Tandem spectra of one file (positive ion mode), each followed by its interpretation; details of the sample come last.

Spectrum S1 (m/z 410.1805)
MZ = 103.0388; I = 53; ion = C4H7O3+ / MZ = 145.0272; I = 273; ion = C9H5O2+ / MZ = 145.1010; I = 80; ion = C11H13+ / MZ = 147.0449; I = 244 / MZ = 177.0541; I = 418; ion = C10H9O3+ / MZ = 178.0591; I = 127 / MZ = 178.0859; I = 60; ion = C10H12NO2+ / MZ = 189.0871; I = 126 / MZ = 189.1281; I = 174; ion = C13H17O+ / MZ = 190.0872; I = 196 / MZ = 191.0877; I = 58 / MZ = 204.1016; I = 97; ion = C12H14NO2+ / MZ = 217.1216; I = 273; ion = C14H17O2+ / MZ = 218.1174; I = 794; ion = C13H16NO2+ / MZ = 219.1237; I = 199 / MZ = 234.1480; I = 1000; ion = C14H20NO2+ / MZ = 235.1523; I = 229 / MZ = 410.1776; I = 56; ion = precursor
Assignment: Best ion formula, uncertain: C20H28NO8+. This scan alone may not settle the call. Estimated probability 0.78. Retention 134 s.

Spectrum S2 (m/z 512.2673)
MZ = 126.0216; I = 436; ion = C2H8NO3S+ / MZ = 157.1013; I = 102; ion = C12H13+ / MZ = 159.1166; I = 140; ion = C12H15+ / MZ = 161.1322; I = 99; ion = C12H17+ / MZ = 173.1331; I = 93; ion = C13H17+ / MZ = 185.1323; I = 109; ion = C14H17+ / MZ = 199.1477; I = 231; ion = C15H19+ / MZ = 208.0639; I = 296; ion = C7H14NO4S+ / MZ = 209.1327; I = 303; ion = C16H17+ / MZ = 211.1488; I = 134; ion = C16H19+ / MZ = 213.1635; I = 203; ion = C16H21+ / MZ = 225.1638; I = 126; ion = C17H21+ / MZ = 227.1427; I = 356; ion = C16H19O+ / MZ = 227.1790; I = 167; ion = C17H23+ / MZ = 229.1586; I = 93; ion = C16H21O+ / MZ = 319.2414; I = 422; ion = C24H31+ / MZ = 337.2515; I = 776; ion = C24H33O+ / MZ = 462.2659; I = 1000
Assignment: Best ion formula, uncertain: C26H42NO7S+. Estimated probability 0.59. Retention 134 s.

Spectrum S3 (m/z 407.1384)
MZ = 106.0650; I = 1000; ion = C7H8N+ / MZ = 107.0661; I = 78 / MZ = 112.0750; I = 93; ion = C6H10NO+ / MZ = 114.0015; I = 123; ion = C4H4NOS+ / MZ = 120.0797; I = 115; ion = C8H10N+ / MZ = 128.0497; I = 91; ion = C9H6N+ / MZ = 130.0485; I = 82 / MZ = 139.1114; I = 240; ion = C9H15O+ / MZ = 140.0705; I = 161; ion = C7H10NO2+ / MZ = 148.0759; I = 104; ion = C9H10NO+ / MZ = 157.0814; I = 91 / MZ = 158.0825; I = 102 / MZ = 160.0424; I = 152; ion = C6H10NO2S+ / MZ = 163.0861; I = 317; ion = C9H11N2O+ / MZ = 167.1058; I = 276; ion = C10H15O2+ / MZ = 174.0573; I = 148; ion = C7H12NO2S+ / MZ = 186.0668; I = 75; ion = C10H8N3O+ / MZ = 203.0826; I = 82
Assignment: Tentatively CC1(C)SC2C(NC(=O)C(NC(=O)CN)c3ccccc3)C(=O)N2C1C(=O)O or a related isomer (C18H22N4O5S, [M+H]+). Likely class: Peptidomimetics. Estimated probability 0.51. Retention 116 s.
Possible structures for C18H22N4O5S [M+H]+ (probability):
  CC1(C)SC2C(NC(=O)C(NC(=O)CN)c3ccccc3)C(=O)N2C1C(=O)O, p=38%
  CNC(=O)NC(C(=O)NC1C(=O)N2C1SC(C)(C)C2C(=O)O)c1ccccc1, p=7%
  something else, p=55%

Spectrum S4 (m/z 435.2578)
MZ = 106.0640; I = 463; ion = C7H8N+ / MZ = 110.0707; I = 234; ion = C5H8N3+ / MZ = 120.0820; I = 572 / MZ = 129.1009; I = 373 / MZ = 147.0435; I = 391; ion = C9H7O2+ / MZ = 160.0443; I = 232 / MZ = 185.1633; I = 591 / MZ = 193.0977; I = 326; ion = C10H13N2O2+ / MZ = 199.1077; I = 1000; ion = C9H15N2O3+ / MZ = 204.1018; I = 540; ion = C12H14NO2+ / MZ = 204.1333; I = 602; ion = C8H18N3O3+ / MZ = 215.1385; I = 271; ion = C10H19N2O3+ / MZ = 227.1027; I = 938; ion = C10H15N2O4+ / MZ = 252.1099; I = 555; ion = C12H16N2O4+• / MZ = 292.2003; I = 327; ion = C16H26N3O2+ / MZ = 301.1508; I = 421; ion = C12H21N4O5+ / MZ = 318.1789; I = 413; ion = C17H24N3O3+ / MZ = 431.2643; I = 353
Assignment: Best ion formula, uncertain: C22H35N4O5+. This scan alone may not settle the call. Estimated probability 0.60. Retention 116 s.

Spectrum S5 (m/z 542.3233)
MZ = 86.0974; I = 32 / MZ = 98.9763; I = 30 / MZ = 104.1074; I = 244; ion = C5H14NO+ / MZ = 109.0998; I = 31 / MZ = 121.0624; I = 31 / MZ = 125.0019; I = 116 / MZ = 126.0254; I = 30 / MZ = 131.0843; I = 32 / MZ = 143.0082; I = 31 / MZ = 146.9822; I = 50 / MZ = 159.1149; I = 43 / MZ = 160.0429; I = 33 / MZ = 165.0889; I = 41 / MZ = 184.0729; I = 1000; ion = C5H15NO4P+ / MZ = 185.0790; I = 73 / MZ = 195.0013; I = 38 / MZ = 481.2320; I = 85 / MZ = 542.3196; I = 70; ion = precursor
Assignment: Probably LPC 20:5, C28H48NO7P, as [M+H]+. This scan alone may not settle the call. Estimated probability 0.71. Retention 190 s.

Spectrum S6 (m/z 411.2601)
MZ = 86.0955; I = 31 / MZ = 116.0704; I = 193; ion = C5H10NO2+ / MZ = 136.0615; I = 349 / MZ = 152.0748; I = 32 / MZ = 160.0432; I = 55 / MZ = 162.0405; I = 254 / MZ = 171.1484; I = 141; ion = C9H19N2O+ / MZ = 180.0986; I = 34 / MZ = 185.0900; I = 35 / MZ = 197.1265; I = 46 / MZ = 199.1448; I = 53; ion = C10H19N2O2+ / MZ = 202.0851; I = 35 / MZ = 203.1028; I = 72; ion = C8H15N2O4+ / MZ = 213.1230; I = 1000; ion = C10H17N2O3+ / MZ = 214.1279; I = 108 / MZ = 225.1232; I = 41; ion = C11H17N2O3+ / MZ = 247.1088; I = 35 / MZ = 281.0989; I = 124; ion = C12H15N3O5+•
Assignment: Tentatively CC(C)C(N)C(=O)NC(C(=O)N1CCCC1C(=O)N1CCCC1C(=O)O)C(C)C or a related isomer (C20H34N4O5, [M+H]+). Likely class: Polypeptides. Estimated probability 0.61. Retention 101 s.
Possible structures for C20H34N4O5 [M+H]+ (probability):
  CC(C)C(N)C(=O)NC(C(=O)N1CCCC1C(=O)N1CCCC1C(=O)O)C(C)C, p=61%
  something else, p=39%

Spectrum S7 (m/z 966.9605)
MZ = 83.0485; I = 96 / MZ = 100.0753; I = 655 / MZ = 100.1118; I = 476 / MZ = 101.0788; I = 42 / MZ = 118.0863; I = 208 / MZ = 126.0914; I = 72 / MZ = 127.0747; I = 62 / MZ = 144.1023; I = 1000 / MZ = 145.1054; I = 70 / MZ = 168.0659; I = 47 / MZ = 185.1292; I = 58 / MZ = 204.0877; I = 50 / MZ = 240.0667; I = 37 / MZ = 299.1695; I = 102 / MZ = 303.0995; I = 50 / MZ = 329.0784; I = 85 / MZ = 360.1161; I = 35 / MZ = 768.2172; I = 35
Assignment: By mass alone: 144.1023 C7H14NO2+, 126.0914 C7H12NO+, 118.0863 C5H12NO2+, 100.1118 C6H14N+. Retention 103 s.

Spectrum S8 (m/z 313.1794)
MZ = 119.0838; I = 156 / MZ = 143.0847; I = 166; ion = C11H11+ / MZ = 155.0852; I = 150; ion = C12H11+ / MZ = 167.0870; I = 150 / MZ = 168.0917; I = 254 / MZ = 169.0997; I = 453 / MZ = 173.0968; I = 206; ion = C12H13O+ / MZ = 183.1155; I = 184; ion = C14H15+ / MZ = 187.1116; I = 217; ion = C13H15O+ / MZ = 195.1184; I = 321 / MZ = 197.0957; I = 181; ion = C14H13O+ / MZ = 199.1133; I = 163 / MZ = 210.1386; I = 169; ion = C16H18+• / MZ = 211.1111; I = 1000; ion = C15H15O+ / MZ = 212.1147; I = 166 / MZ = 225.1268; I = 219; ion = C16H17O+ loss of C4H8O2 / MZ = 238.1720; I = 181; ion = C18H22+• / MZ = 267.1734; I = 565; ion = C19H23O+ loss of CH2O2
Assignment: Ion C20H25O3+, likely [M+H]+ of C20H24O3; structure open. Estimated probability 0.87. Retention 135 s.
Possible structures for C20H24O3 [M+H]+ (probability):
  CCc1c(C)ccc2c1C(=O)CC1C3(C)CCCC21COC3=O, p=26%
  C=C(C)c1ccc2c(c1)C(=O)CC1C(C)(C(=O)O)CCCC21C (in silico), p=8%
  CCc1c(C)ccc2c1C(=O)CC1C3(C)CCCC21OCC3=O, p=4%
  something else, p=62%

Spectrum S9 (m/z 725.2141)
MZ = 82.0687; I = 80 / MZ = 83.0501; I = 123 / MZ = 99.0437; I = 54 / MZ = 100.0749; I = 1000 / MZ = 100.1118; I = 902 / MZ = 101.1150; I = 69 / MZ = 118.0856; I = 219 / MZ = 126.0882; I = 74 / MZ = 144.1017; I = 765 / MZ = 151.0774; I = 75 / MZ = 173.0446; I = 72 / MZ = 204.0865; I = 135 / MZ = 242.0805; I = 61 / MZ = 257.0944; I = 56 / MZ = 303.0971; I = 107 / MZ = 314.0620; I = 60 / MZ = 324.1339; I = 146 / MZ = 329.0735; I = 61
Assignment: By mass alone: 118.0856 C5H12NO2+, 100.1118 C6H14N+. Retention 100 s.

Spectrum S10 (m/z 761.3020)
MZ = 184.0737; I = 107 / MZ = 241.1338; I = 92; ion = C15H17N2O+ / MZ = 299.1393; I = 1000; ion = C17H19N2O3+ / MZ = 300.1418; I = 166 / MZ = 301.1478; I = 31 / MZ = 457.1614; I = 47 / MZ = 475.1707; I = 931; ion = C23H27N2O9+ / MZ = 476.1732; I = 244 / MZ = 477.1760; I = 43
Assignment: Tentatively Bilirubin glucuronide, C=CC1=C(C)C(=Cc2[nH]c(Cc3[nH]c(C=C4NC(=O)C(C)=C4C=C)c(C)c3CCC(=O)O)c(CCC(=O)OC3OC(C(=O)O)C(O)C(O)C3O)c2C)NC1=O or a related isomer (C39H44N4O12, [M+H]+). Likely class: Tetrapyrroles and derivatives. Estimated probability 0.52. Retention 171 s.
Possible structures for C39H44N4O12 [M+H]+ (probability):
  Bilirubin glucuronide, C=CC1=C(C)C(=Cc2[nH]c(Cc3[nH]c(C=C4NC(=O)C(C)=C4C=C)c(C)c3CCC(=O)O)c(CCC(=O)OC3OC(C(=O)O)C(O)C(O)C3O)c2C)NC1=O, p=23%
  mono(glucosyluronic acid)bilirubin, C=CC1=C(C)C(=Cc2[nH]c(Cc3[nH]c(C=C4NC(=O)C(C)=C4C=C)c(C)c3CCC(=O)OC3OC(C(=O)O)C(O)C(O)C3O)c(CCC(=O)O)c2C)NC1=O, p=21%
  C=CC1=C(C)C(=Cc2[nH]c(Cc3[nH]c(C=C4NC(=O)C(C)=C4C=C)c(C)c3CCC(=O)O)c(CCC(=O)OC3C(O)C(O)OC(C(=O)O)C3O)c2C)NC1=O, p=3%
  C=CC1=C(C)C(=Cc2[nH]c(Cc3[nH]c(C=C4NC(=O)C(C)=C4C=C)c(C)c3CCC(=O)O)c(CCC(=O)OC3C(O)OC(C(=O)O)C(O)C3O)c2C)NC1=O, p=3%
  something else, p=50%

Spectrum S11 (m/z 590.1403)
MZ = 106.0651; I = 530; ion = C7H8N+ / MZ = 151.9829; I = 285 / MZ = 160.0426; I = 206; ion = C6H10NO2S+ / MZ = 173.0715; I = 318; ion = C10H9N2O+ / MZ = 177.0335; I = 319 / MZ = 191.0812; I = 197; ion = C10H11N2O2+ / MZ = 195.0260; I = 192 / MZ = 201.0663; I = 589; ion = C11H9N2O2+ / MZ = 208.0418; I = 232; ion = C10H10NO2S+ / MZ = 219.0762; I = 170; ion = C11H11N2O3+ / MZ = 241.0314; I = 1000 / MZ = 241.0610; I = 163 / MZ = 259.0700; I = 343 / MZ = 293.0573; I = 181 / MZ = 298.0515; I = 280 / MZ = 333.0894; I = 755 / MZ = 431.1051; I = 355; ion = C16H23N4O6S2+ / MZ = 441.0855; I = 194
Assignment: Ion C22H32N5O8S3+, likely [M+H]+ of C22H31N5O8S3; structure open. Estimated probability 0.81. Retention 104 s.
Possible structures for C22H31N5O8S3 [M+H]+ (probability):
  CC1(C)SC(C(NC(=O)C(N)c2ccccc2)C(=O)NC(CSSCC(N)C(=O)O)C(=O)O)NC1C(=O)O (in silico), p=21%
  something else, p=79%

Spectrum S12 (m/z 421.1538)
MZ = 106.0651; I = 1000; ion = C7H8N+ / MZ = 107.0682; I = 70 / MZ = 110.0707; I = 42; ion = C5H8N3+ / MZ = 114.0372; I = 81; ion = C5H8NS+ / MZ = 146.0618; I = 38 / MZ = 160.0421; I = 178; ion = C6H10NO2S+ / MZ = 164.0534; I = 84 / MZ = 165.0656; I = 35 / MZ = 174.0554; I = 170; ion = C10H8NO2+ / MZ = 175.0602; I = 40 / MZ = 177.1023; I = 205; ion = C10H13N2O+ / MZ = 178.0856; I = 43; ion = C10H12NO2+ / MZ = 189.0718; I = 34 / MZ = 192.0475; I = 164; ion = C10H10NOS+ / MZ = 205.0955; I = 37 / MZ = 211.0732; I = 48 / MZ = 230.1523; I = 46 / MZ = 350.1141; I = 60; ion = C16H20N3O4S+ loss of C3H5NO
Assignment: Tentatively CC(N)C(=O)NC(C(=O)NC1C(=O)N2C1SC(C)(C)C2C(=O)O)c1ccccc1 or a related isomer (C19H24N4O5S, [M+H]+). Likely class: Peptidomimetics. Estimated probability 0.59. Retention 119 s.
Possible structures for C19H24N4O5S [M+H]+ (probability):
  CC(N)C(=O)NC(C(=O)NC1C(=O)N2C1SC(C)(C)C2C(=O)O)c1ccccc1, p=59%
  something else, p=41%

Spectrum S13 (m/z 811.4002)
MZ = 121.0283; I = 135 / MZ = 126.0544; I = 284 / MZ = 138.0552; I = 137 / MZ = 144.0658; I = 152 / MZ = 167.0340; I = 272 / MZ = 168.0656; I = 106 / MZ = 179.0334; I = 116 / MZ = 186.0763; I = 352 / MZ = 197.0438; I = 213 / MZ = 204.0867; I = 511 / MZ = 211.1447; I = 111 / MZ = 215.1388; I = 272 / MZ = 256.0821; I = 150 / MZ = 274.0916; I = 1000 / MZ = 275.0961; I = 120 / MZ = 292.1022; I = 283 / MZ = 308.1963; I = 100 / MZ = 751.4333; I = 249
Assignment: By mass alone: 168.0656 C8H10NO3+, 144.0658 C6H10NO3+, 138.0552 C7H8NO2+. Retention 113 s.

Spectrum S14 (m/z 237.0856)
MZ = 92.0470; I = 131 / MZ = 93.0527; I = 80 / MZ = 103.0571; I = 63 / MZ = 109.0489; I = 80; ion = C3H9O4+ / MZ = 110.0723; I = 66 / MZ = 120.0442; I = 1000; ion = C7H6NO+ / MZ = 121.0296; I = 129 / MZ = 121.0489; I = 120 / MZ = 123.0313; I = 76 / MZ = 130.0875; I = 66 / MZ = 144.0364; I = 66 / MZ = 148.0626; I = 72 / MZ = 160.0430; I = 95 / MZ = 162.0551; I = 116; ion = C9H8NO2+ (piece *C(=O)c1ccc(NC(C)=O)cc1) / MZ = 163.0448; I = 68 / MZ = 164.0973; I = 51
Assignment: [M+H]+ of C11H12N2O4, probably 2-[(4-acetamidobenzoyl)amino]acetic acid, CC(=O)Nc1ccc(C(=O)NCC(=O)O)cc1. Likely class: Benzene and substituted derivatives. Estimated probability 0.72. Retention 91 s.
Possible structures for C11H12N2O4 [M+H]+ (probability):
  2-[(4-acetamidobenzoyl)amino]acetic acid, CC(=O)Nc1ccc(C(=O)NCC(=O)O)cc1, p=72%
  something else, p=28%

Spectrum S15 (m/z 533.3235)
MZ = 126.0221; I = 1000; ion = C2H8NO3S+ / MZ = 159.1172; I = 277; ion = C12H15+ / MZ = 161.1318; I = 154; ion = C12H17+ / MZ = 185.1327; I = 148; ion = C14H17+ / MZ = 208.0632; I = 346; ion = C7H14NO4S+ / MZ = 227.1461; I = 137; ion = C13H23OS+ / MZ = 319.2406; I = 218 / MZ = 335.2361; I = 285 / MZ = 336.2425; I = 134 / MZ = 337.2509; I = 499 / MZ = 355.2622; I = 308; ion = C24H35O2+ / MZ = 356.2659; I = 143 / MZ = 460.2503; I = 218; ion = C23H40O7S+• / MZ = 461.2533; I = 167; ion = C23H41O7S+ loss of C3H8N2 / MZ = 462.2660; I = 464; ion = C26H40NO4S+ loss of H9NO3 / MZ = 478.2603; I = 218 / MZ = 480.2746; I = 545; ion = C26H42NO5S+ loss of 2 H2O + NH3 / MZ = 481.2776; I = 179
Assignment: [M+NH4]+ of C26H45NO7S; probably taurohyocholic acid, CC(CCC(=O)NCCS(=O)(=O)O)C1CCC2C3C(O)C(O)C4CC(O)CCC4(C)C3CCC12C or a near isomer. Likely class: Steroids and steroid derivatives. Estimated probability 0.78. Retention 129 s.
Possible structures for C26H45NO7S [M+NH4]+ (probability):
  taurohyocholic acid, CC(CCC(=O)NCCS(=O)(=O)O)C1CCC2C3C(O)C(O)C4CC(O)CCC4(C)C3CCC12C, p=47%
  CC(CCC(=O)NCCS(=O)(=O)O)C1CCC2C3(O)CCC4CC(O)CCC4(C)C3CC(O)C12C, p=15%
  CC(CCC(=O)NCCS(=O)(=O)O)C1CCC2C3C(O)CC4CC(O)CCC4(C)C3(O)CCC12C, p=6%
  CC(CCC(=O)NCCS(=O)(=O)O)C1CCC2C3C(O)CC4(O)CC(O)CCC4(C)C3CCC12C, p=3%
  something else, p=29%

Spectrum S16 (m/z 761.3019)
MZ = 184.0734; I = 116 / MZ = 241.1333; I = 57; ion = C15H17N2O+ / MZ = 299.1393; I = 1000; ion = C17H19N2O3+ / MZ = 300.1419; I = 190 / MZ = 301.1476; I = 31 / MZ = 457.1598; I = 53; ion = C23H25N2O8+ / MZ = 475.1702; I = 708; ion = C23H27N2O9+ / MZ = 476.1732; I = 160 / MZ = 477.1758; I = 35
Assignment: Tentatively Bilirubin glucuronide, C=CC1=C(C)C(=Cc2[nH]c(Cc3[nH]c(C=C4NC(=O)C(C)=C4C=C)c(C)c3CCC(=O)O)c(CCC(=O)OC3OC(C(=O)O)C(O)C(O)C3O)c2C)NC1=O or a related isomer (C39H44N4O12, [M+H]+). Likely class: Tetrapyrroles and derivatives. Estimated probability 0.52. Retention 172 s.
Possible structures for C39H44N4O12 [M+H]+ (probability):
  Bilirubin glucuronide, C=CC1=C(C)C(=Cc2[nH]c(Cc3[nH]c(C=C4NC(=O)C(C)=C4C=C)c(C)c3CCC(=O)O)c(CCC(=O)OC3OC(C(=O)O)C(O)C(O)C3O)c2C)NC1=O, p=23%
  mono(glucosyluronic acid)bilirubin, C=CC1=C(C)C(=Cc2[nH]c(Cc3[nH]c(C=C4NC(=O)C(C)=C4C=C)c(C)c3CCC(=O)OC3OC(C(=O)O)C(O)C(O)C3O)c(CCC(=O)O)c2C)NC1=O, p=21%
  C=CC1=C(C)C(=Cc2[nH]c(Cc3[nH]c(C=C4NC(=O)C(C)=C4C=C)c(C)c3CCC(=O)O)c(CCC(=O)OC3C(O)C(O)OC(C(=O)O)C3O)c2C)NC1=O, p=3%
  C=CC1=C(C)C(=Cc2[nH]c(Cc3[nH]c(C=C4NC(=O)C(C)=C4C=C)c(C)c3CCC(=O)O)c(CCC(=O)OC3C(O)OC(C(=O)O)C(O)C3O)c2C)NC1=O, p=3%
  something else, p=50%

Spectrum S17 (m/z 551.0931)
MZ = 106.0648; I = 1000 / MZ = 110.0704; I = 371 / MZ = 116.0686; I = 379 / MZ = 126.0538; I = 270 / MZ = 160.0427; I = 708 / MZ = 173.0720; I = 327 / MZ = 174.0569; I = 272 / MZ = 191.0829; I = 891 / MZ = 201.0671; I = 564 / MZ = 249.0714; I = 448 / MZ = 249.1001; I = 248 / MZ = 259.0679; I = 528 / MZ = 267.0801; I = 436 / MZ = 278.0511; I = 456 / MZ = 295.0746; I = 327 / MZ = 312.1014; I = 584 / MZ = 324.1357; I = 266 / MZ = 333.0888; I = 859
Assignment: By mass alone: 110.0704 C5H8N3+, 106.0648 C7H8N+. Often a marker: 110.0704 (histidine immonium); isomers are possible. Retention 113 s.

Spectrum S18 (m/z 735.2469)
MZ = 106.0651; I = 191; ion = C7H8N+ / MZ = 128.0521; I = 64; ion = C6H10NS+ / MZ = 147.0921; I = 55; ion = C9H11N2+ / MZ = 151.0875; I = 119 / MZ = 160.0429; I = 163; ion = C6H10NO2S+ / MZ = 174.0579; I = 262; ion = C7H12NO2S+ / MZ = 175.0870; I = 191; ion = C10H11N2O+ / MZ = 189.0683; I = 141 / MZ = 191.0844; I = 102 / MZ = 192.0658; I = 53; ion = C10H10NO3+ / MZ = 261.1055; I = 65; ion = C14H17N2OS+ / MZ = 279.1166; I = 178 / MZ = 289.0975; I = 64 / MZ = 307.1102; I = 397 / MZ = 308.1111; I = 79 / MZ = 324.1373; I = 1000 / MZ = 325.1397; I = 221 / MZ = 368.1276; I = 130
Assignment: Best ion formula, uncertain: C32H43N6O10S2+. Likely class: Carboxylic acids and derivatives. Estimated probability 0.89. Retention 78 s.
Possible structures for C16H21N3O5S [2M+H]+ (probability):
  CC1(C)SC(C(NC(=O)C(N)c2ccccc2)C(=O)O)NC1C(=O)O, p=30%
  something else, p=70%

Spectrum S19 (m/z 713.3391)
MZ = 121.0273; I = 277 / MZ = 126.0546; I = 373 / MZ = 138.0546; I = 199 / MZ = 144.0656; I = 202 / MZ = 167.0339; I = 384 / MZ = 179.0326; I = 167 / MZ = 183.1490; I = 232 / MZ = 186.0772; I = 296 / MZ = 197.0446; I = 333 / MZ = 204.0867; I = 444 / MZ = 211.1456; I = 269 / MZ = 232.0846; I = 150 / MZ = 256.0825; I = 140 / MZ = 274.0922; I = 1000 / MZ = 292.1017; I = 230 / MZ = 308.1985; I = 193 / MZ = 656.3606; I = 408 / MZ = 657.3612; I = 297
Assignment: By mass alone: 144.0656 C6H10NO3+. Retention 107 s.

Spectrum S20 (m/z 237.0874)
MZ = 92.0498; I = 83; ion = C6H6N+ / MZ = 100.9893; I = 36 / MZ = 110.0610; I = 46 / MZ = 111.0481; I = 47 / MZ = 120.0440; I = 1000; ion = C7H6NO+ / MZ = 121.0065; I = 40 / MZ = 121.0290; I = 136; ion = C7H5O2+ / MZ = 121.0485; I = 64 / MZ = 124.0361; I = 38 / MZ = 130.0747; I = 44 / MZ = 131.0546; I = 51 / MZ = 154.0168; I = 36 / MZ = 162.0569; I = 251 / MZ = 164.9857; I = 38 / MZ = 165.0419; I = 44
Assignment: [M+H]+ of C11H12N2O4, probably 2-[(4-acetamidobenzoyl)amino]acetic acid, CC(=O)Nc1ccc(C(=O)NCC(=O)O)cc1. Likely class: Benzene and substituted derivatives. Estimated probability 0.74. Retention 87 s.
Possible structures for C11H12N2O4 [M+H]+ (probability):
  2-[(4-acetamidobenzoyl)amino]acetic acid, CC(=O)Nc1ccc(C(=O)NCC(=O)O)cc1, p=74%
  something else, p=26%

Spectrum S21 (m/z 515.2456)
MZ = 116.0709; I = 92; ion = C5H10NO2+ / MZ = 121.0272; I = 109 / MZ = 127.0831; I = 261 / MZ = 130.0497; I = 111; ion = C5H8NO3+ / MZ = 141.1034; I = 130 / MZ = 155.0815; I = 207; ion = C7H11N2O2+ / MZ = 169.0996; I = 179 / MZ = 171.0748; I = 120; ion = C5H9N5O2+• / MZ = 186.1230; I = 479; ion = C8H16N3O2+ / MZ = 187.1259; I = 98 / MZ = 196.0621; I = 100; ion = C10H6N5+ / MZ = 197.0451; I = 107 / MZ = 201.1200; I = 111 / MZ = 205.0829; I = 105; ion = C8H9N6O+ / MZ = 214.1129; I = 190 / MZ = 274.0883; I = 113; ion = C6H16N3O9+ / MZ = 302.1343; I = 1000; ion = C12H20N3O6+ / MZ = 303.1386; I = 158
Assignment: Ion C21H35N6O9+, likely [M+H]+ of C21H34N6O9; structure open. Likely class: Carboxylic acids and derivatives. This scan alone may not settle the call. Estimated probability 0.92. Retention 61 s.
Possible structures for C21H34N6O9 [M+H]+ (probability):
  CC(C)C(NC(=O)C(N)CC(N)=O)C(=O)N1CCCC1C(=O)NCC(=O)NC(CCC(=O)O)C(=O)O (in silico), p=19%
  something else, p=81%

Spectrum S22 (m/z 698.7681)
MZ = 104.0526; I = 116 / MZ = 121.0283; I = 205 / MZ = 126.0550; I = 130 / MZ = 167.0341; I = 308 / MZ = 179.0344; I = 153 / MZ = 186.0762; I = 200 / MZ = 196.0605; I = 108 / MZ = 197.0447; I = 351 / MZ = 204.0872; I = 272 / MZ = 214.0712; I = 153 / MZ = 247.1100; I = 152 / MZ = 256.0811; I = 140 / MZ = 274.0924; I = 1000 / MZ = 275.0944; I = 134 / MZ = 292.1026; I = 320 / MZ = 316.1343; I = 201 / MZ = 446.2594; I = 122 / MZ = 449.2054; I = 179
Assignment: By mass alone: 126.0550 C6H8NO2+. Retention 102 s.

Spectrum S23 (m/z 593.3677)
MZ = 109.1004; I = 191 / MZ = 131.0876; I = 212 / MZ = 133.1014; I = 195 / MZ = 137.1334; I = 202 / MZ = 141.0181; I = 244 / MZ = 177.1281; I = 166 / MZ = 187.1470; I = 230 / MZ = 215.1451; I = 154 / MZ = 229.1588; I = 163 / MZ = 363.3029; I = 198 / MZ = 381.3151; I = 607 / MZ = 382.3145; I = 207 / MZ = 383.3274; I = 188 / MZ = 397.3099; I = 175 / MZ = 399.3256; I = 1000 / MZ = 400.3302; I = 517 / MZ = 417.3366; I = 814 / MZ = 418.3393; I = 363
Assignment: Ion formula C33H53O9+; adduct and structure open. Retention 175 s.

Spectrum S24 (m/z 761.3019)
MZ = 184.0733; I = 98 / MZ = 299.1397; I = 1000; ion = C17H19N2O3+ / MZ = 300.1425; I = 178 / MZ = 301.1455; I = 21 / MZ = 475.1701; I = 341; ion = C23H27N2O9+ / MZ = 476.1746; I = 83
Assignment: Tentatively Bilirubin glucuronide, C=CC1=C(C)C(=Cc2[nH]c(Cc3[nH]c(C=C4NC(=O)C(C)=C4C=C)c(C)c3CCC(=O)O)c(CCC(=O)OC3OC(C(=O)O)C(O)C(O)C3O)c2C)NC1=O or a related isomer (C39H44N4O12, [M+H]+). Likely class: Tetrapyrroles and derivatives. Estimated probability 0.53. Retention 167 s.
Possible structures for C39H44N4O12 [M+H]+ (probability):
  Bilirubin glucuronide, C=CC1=C(C)C(=Cc2[nH]c(Cc3[nH]c(C=C4NC(=O)C(C)=C4C=C)c(C)c3CCC(=O)O)c(CCC(=O)OC3OC(C(=O)O)C(O)C(O)C3O)c2C)NC1=O, p=23%
  mono(glucosyluronic acid)bilirubin, C=CC1=C(C)C(=Cc2[nH]c(Cc3[nH]c(C=C4NC(=O)C(C)=C4C=C)c(C)c3CCC(=O)OC3OC(C(=O)O)C(O)C(O)C3O)c(CCC(=O)O)c2C)NC1=O, p=21%
  C=CC1=C(C)C(=Cc2[nH]c(Cc3[nH]c(C=C4NC(=O)C(C)=C4C=C)c(C)c3CCC(=O)O)c(CCC(=O)OC3C(O)C(O)OC(C(=O)O)C3O)c2C)NC1=O, p=3%
  C=CC1=C(C)C(=Cc2[nH]c(Cc3[nH]c(C=C4NC(=O)C(C)=C4C=C)c(C)c3CCC(=O)O)c(CCC(=O)OC3C(O)OC(C(=O)O)C(O)C3O)c2C)NC1=O, p=3%
  something else, p=50%

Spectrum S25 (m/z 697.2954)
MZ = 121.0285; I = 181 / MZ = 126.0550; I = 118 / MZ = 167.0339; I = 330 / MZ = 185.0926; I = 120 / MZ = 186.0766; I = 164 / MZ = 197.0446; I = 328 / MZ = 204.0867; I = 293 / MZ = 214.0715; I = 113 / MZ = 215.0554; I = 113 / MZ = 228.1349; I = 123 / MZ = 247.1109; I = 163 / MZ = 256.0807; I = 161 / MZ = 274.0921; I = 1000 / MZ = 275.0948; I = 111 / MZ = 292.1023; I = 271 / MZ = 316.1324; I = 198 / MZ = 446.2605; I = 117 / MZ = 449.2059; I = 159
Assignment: By mass alone: 126.0550 C6H8NO2+. Retention 102 s.

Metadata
Sample origin: Mus musculus
Mass spectrometer: impact
Genotype: ApoE knockout
Material: feces
Dataset: ApoE-Knockout Mice Hypoxia Antibiotics
